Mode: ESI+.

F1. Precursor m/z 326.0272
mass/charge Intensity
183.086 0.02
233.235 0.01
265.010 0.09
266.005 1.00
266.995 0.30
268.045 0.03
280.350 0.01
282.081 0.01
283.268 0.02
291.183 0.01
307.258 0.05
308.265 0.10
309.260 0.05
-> Likely inorganic or metal-containing ion. This scan alone may not settle the call. Elutes at 78.1 min.

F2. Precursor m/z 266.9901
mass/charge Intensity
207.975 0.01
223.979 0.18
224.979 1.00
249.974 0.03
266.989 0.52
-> Likely inorganic or metal-containing ion. Elutes at 78.2 min.

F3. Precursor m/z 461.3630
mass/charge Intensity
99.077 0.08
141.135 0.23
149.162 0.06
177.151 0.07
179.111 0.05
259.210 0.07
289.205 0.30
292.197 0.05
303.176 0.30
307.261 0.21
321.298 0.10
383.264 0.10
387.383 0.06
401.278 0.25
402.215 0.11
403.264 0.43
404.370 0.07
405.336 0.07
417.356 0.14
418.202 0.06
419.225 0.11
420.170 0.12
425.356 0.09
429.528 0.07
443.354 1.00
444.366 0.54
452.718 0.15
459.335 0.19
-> Tentative composition C29H49O4+. Elutes at 78.2 min.

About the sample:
Species: Homo sapiens
Instrument: LTQ Orbitrap Velos
Treatment: mock infection
Strain: Calu-3
Time: 7 h
Method: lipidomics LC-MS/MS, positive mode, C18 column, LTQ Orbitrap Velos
Extract: MPLEx chloroform/methanol, organic phase (lipids)
Material: cultured lung cells, lipid extract
Project: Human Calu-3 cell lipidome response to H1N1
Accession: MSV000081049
